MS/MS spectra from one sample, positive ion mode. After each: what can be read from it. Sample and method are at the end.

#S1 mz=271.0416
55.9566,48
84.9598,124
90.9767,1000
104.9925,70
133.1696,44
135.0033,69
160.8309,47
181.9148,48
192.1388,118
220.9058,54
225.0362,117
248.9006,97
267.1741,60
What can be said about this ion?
Likely inorganic or metal-containing ion. A better scan would help confirm this. (p = 0.78). Elutes at 0.7 min.

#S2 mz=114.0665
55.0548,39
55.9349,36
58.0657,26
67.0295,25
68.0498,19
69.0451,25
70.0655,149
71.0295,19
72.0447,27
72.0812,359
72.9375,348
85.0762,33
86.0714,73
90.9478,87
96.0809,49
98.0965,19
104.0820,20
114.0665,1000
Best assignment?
Tentative composition C4H8N3O+. Elutes at 0.6 min.

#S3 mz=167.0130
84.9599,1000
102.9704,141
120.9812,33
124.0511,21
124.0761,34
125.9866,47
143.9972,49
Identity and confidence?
Likely inorganic or metal-containing ion. (p = 0.80). Elutes at 0.5 min.

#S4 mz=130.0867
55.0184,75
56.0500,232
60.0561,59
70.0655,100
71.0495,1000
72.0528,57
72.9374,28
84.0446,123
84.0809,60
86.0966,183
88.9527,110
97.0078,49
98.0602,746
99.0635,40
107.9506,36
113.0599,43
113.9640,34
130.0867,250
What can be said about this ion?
Ion C6H12NO2+, likely [M+H]+ of C6H11NO2; structure open. (p = 0.75). Elutes at 0.6 min.
Fragment ions: 55.0184 C3H3O+ loss of C3H9NO | 56.0500 C3H6N+ loss of C3H6O2 | 70.0655 C4H8N+ loss of C2H4O2 | 71.0495 C4H7O+ loss of C2H5NO | 84.0446 C4H6NO+ loss of C2H6O | 84.0809 C5H10N+ loss of CH2O2 | 86.0966 C5H12N+ loss of CO2 | 98.0602 C5H8NO+ loss of CH4O | 113.0599 C6H9O2+ loss of NH3 | 130.0867 C6H12NO2+ (precursor)

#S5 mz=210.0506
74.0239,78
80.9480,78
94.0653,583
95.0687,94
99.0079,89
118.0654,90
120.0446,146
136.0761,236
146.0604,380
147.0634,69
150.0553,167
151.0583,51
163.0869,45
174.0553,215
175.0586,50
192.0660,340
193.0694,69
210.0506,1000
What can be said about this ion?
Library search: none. No formula scored well. Low-mass fragments fit 99.0079 C4H3O3+, 74.0239 C2H4NO2+. Elutes at 0.5 min.

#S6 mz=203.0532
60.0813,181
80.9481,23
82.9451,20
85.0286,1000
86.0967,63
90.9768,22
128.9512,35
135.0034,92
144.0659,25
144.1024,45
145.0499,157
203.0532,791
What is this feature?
Tentative composition C6H12NaO6+. (p = 0.52). Elutes at 0.4 min.
Fragment ions: 85.0286 C4H5O2+ loss of C2H7NaO4 | 145.0499 C6H9O4+ loss of H3NaO2 | 203.0532 C6H12NaO6+ (precursor)

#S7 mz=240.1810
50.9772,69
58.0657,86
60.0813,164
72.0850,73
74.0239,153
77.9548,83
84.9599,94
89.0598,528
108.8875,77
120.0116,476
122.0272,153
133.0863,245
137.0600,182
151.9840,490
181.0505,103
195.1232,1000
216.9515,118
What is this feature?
Tentative composition C10H26NO5+. (p = 0.50). Elutes at 0.6 min.
Candidates for C10H22O5 [M+NH4]+, with the chance of each: 41% 3,6,9,12-Tetraoxatetradecan-1-ol, CCOCCOCCOCCOCCO | 59% not listed
Fragment ions: 89.0598 C4H9O2+ loss of C6H17NO3 | 195.1232 C8H19O5+ loss of C2H7N

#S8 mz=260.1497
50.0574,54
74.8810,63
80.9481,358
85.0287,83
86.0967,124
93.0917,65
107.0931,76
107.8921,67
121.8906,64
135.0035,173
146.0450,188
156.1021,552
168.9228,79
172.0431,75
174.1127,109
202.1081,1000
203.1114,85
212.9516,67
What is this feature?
Tentative composition C12H22NO5+. (p = 0.88). Elutes at 0.5 min.
Fragment ions: 85.0287 C4H5O2+ loss of C8H17NO3 | 86.0967 C5H12N+ loss of C7H10O5 | 146.0450 C5H8NO4+ loss of C7H14O | 156.1021 C8H14NO2+ loss of C4H8O3 | 174.1127 C8H16NO3+ loss of C4H6O2 | 202.1081 C9H16NO4+ loss of C3H6O

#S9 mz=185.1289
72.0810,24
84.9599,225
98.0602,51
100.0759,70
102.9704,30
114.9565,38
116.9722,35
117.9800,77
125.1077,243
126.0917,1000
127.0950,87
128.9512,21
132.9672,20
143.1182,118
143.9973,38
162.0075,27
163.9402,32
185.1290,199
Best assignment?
Tentatively N-[3-(2-oxopyrrolidin-1-yl)propyl]acetamide, CC(=O)NCCCN1CCCC1=O (C9H16N2O2, [M+H]+). (p = 0.51). Elutes at 0.7 min.
Candidates for C9H16N2O2 [M+H]+, with the chance of each: 51% N-[3-(2-oxopyrrolidin-1-yl)propyl]acetamide, CC(=O)NCCCN1CCCC1=O | 49% not listed
Fragment ions: 98.0602 C5H8NO+ loss of C4H9NO | 100.0759 C5H10NO+ loss of C4H7NO | 125.1077 C7H13N2+ loss of C2H4O2 | 126.0917 C7H12NO+ loss of C2H5NO | 143.1182 C7H15N2O+ loss of C2H2O | 185.1290 C9H17N2O2+ (precursor)

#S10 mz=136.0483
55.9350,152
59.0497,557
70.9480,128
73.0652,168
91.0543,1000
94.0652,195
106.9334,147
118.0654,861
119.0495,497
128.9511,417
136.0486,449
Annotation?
Tentative composition C4H7N3NaO+. This ion alone may not settle the call. Elutes at 0.6 min.

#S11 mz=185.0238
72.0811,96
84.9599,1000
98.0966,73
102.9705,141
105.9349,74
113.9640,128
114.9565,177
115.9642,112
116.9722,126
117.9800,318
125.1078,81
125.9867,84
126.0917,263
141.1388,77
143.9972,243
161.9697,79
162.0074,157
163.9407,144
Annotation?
Likely inorganic or metal-containing ion. (p = 0.80). Elutes at 0.7 min.

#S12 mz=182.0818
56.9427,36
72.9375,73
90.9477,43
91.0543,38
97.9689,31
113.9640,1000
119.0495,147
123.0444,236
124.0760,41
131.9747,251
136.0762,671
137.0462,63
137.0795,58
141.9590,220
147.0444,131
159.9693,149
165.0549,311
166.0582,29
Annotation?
Composition C9H12NO3+; not identified further. Some main peaks are unassigned, so the spectrum may be mixed. Elutes at 0.5 min.

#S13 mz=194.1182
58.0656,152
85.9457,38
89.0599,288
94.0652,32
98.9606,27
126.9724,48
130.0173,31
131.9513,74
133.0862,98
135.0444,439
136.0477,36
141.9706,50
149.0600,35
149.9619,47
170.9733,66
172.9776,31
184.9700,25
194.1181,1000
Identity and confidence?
Tentative composition C11H16NO2+. (p = 0.66). Elutes at 0.6 min.
Candidates for C11H16NO2 [M]+, with the chance of each: 40% (3-carboxyphenyl)methyl-trimethylazanium, C[N+](C)(C)Cc1cccc(C(=O)O)c1 | 5% (4-carboxyphenyl)methyl-trimethylazanium, C[N+](C)(C)Cc1ccc(C(=O)O)cc1 | 55% not listed
Fragment ions: 58.0656 C3H8N+ loss of C8H8O2 | 94.0652 C6H8N+ loss of C5H8O2 | 135.0444 C8H7O2+ loss of C3H9N | 149.0600 C9H9O2+ loss of C2H7N | 194.1181 C11H16NO2+ (precursor)

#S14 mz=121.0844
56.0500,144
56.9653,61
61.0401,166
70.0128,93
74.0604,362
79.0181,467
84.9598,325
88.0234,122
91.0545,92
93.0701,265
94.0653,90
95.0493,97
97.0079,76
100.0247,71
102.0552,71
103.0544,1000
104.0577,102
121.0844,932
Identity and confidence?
Tentative composition C8H10N+. What was isolated is the M+1 isotope of that ion. Elutes at 0.6 min.

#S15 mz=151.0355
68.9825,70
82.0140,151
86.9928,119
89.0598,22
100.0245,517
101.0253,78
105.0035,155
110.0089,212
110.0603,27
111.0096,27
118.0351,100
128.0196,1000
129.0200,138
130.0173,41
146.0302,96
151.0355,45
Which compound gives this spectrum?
Reads as magnesium adduct ion (MgC5H7N2O2+). (p = 0.79). Elutes at 0.7 min.

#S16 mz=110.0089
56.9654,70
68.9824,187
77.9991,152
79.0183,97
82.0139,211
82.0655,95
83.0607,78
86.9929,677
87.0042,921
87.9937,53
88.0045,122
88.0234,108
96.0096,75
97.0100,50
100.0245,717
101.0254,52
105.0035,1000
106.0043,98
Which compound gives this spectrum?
Reads as magnesium adduct ion (MgC3H4NO2+). (p = 0.96). Elutes at 0.6 min.

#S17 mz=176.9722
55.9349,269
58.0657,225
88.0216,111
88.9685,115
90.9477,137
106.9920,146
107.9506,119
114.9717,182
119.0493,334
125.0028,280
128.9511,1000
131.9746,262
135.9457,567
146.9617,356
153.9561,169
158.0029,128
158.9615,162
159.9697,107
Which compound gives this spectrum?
Likely inorganic or metal-containing ion. (p = 0.80). Elutes at 0.7 min.

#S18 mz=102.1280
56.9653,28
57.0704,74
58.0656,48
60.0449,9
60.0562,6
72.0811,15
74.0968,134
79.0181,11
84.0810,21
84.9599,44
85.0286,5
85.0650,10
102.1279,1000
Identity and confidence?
Tentatively Triethylamine, CCN(CC)CC (C6H15N, [M+H]+). (p = 0.70). Elutes at 0.8 min.
Candidates for C6H15N [M+H]+, with the chance of each: 70% Triethylamine, CCN(CC)CC | 3% N,N-dimethylbutylamine, CCCCN(C)C | 27% not listed
Fragment ions: 57.0704 C4H9+ loss of C2H7N | 58.0656 C3H8N+ loss of C3H8 | 72.0811 C4H10N+ loss of C2H6 | 74.0968 C4H12N+ loss of C2H4 | 102.1279 C6H16N+ (precursor)

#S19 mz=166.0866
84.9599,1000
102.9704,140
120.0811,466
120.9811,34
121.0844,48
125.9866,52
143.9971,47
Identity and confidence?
Composition C9H12NO2+; not identified further. A better scan would help confirm this. Some main peaks are unassigned, so the spectrum may be mixed. Elutes at 0.7 min.

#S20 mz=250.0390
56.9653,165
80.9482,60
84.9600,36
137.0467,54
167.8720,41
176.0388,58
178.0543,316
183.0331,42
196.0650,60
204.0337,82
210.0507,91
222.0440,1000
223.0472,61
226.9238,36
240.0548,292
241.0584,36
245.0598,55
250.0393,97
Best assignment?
Reads as calcium adduct ion (CaC10H12NO4+). (p = 0.67). Elutes at 0.6 min.

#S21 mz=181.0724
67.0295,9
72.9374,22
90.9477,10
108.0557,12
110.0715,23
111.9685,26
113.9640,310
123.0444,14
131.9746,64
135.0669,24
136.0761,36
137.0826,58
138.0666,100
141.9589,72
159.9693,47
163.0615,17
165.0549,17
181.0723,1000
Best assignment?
Composition C7H9N4O2+; not identified further. Elutes at 0.7 min.

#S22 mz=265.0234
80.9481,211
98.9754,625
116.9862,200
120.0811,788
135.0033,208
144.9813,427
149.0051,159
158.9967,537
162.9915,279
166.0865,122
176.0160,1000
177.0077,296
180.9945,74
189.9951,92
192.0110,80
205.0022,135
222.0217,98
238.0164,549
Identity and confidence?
Reads as calcium adduct ion (CaC7H13O8+). A better scan would help confirm this. (p = 0.90). Elutes at 0.5 min.

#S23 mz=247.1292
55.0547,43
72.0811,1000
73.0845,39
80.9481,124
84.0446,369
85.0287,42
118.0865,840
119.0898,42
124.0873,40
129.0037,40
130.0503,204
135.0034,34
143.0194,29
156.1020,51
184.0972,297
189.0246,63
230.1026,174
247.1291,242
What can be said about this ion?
Tentatively gamma-glutamylvaline, CC(C)C(NC(=O)CCC(N)C(=O)O)C(=O)O (C10H18N2O5, [M+H]+). Likely class: Carboxylic acids and derivatives. (p = 0.70). Elutes at 0.5 min.
Candidates for C10H18N2O5 [M+H]+, with the chance of each: 70% gamma-glutamylvaline, CC(C)C(NC(=O)CCC(N)C(=O)O)C(=O)O | 4% 2-amino-5-[[(1S)-1-carboxybutyl]amino]-5-oxopentanoic acid, CCCC(NC(=O)CCC(N)C(=O)O)C(=O)O | 26% not listed
Fragment ions: 55.0547 C4H7+ loss of C6H12N2O5 | 72.0811 C4H10N+ loss of C6H9NO5 | 84.0446 C4H6NO+ loss of C6H13NO4 | 85.0287 C4H5O2+ loss of C6H14N2O3 | 118.0865 C5H12NO2+ loss of C5H7NO3 | 130.0503 C5H8NO3+ loss of C5H11NO2 | 156.1020 C8H14NO2+ loss of C2H5NO3 | 184.0972 C9H14NO3+ loss of CH5NO2 | 230.1026 C10H16NO5+ loss of NH3 | 247.1291 C10H19N2O5+ (precursor)

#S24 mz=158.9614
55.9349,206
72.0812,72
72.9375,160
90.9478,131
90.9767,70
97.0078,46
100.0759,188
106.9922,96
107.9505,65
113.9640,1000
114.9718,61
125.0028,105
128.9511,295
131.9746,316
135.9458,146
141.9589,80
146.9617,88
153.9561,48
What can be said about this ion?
Likely inorganic or metal-containing ion. (p = 0.80). Elutes at 0.6 min.

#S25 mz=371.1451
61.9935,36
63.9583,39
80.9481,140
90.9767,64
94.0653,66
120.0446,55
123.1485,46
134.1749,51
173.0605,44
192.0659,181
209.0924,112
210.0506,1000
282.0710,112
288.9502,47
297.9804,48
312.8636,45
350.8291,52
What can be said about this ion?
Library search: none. No formula scored well. Losses from the precursor: C6H10O5 to 209.0924. Low-mass fragments fit 94.0653 C6H8N+. Elutes at 0.5 min.

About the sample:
Sample origin: Homo sapiens
Acquired on: Q Exactive
Sample: material: serum
Title: U19 T1000 Serum Untargeted Metabolomics
MassIVE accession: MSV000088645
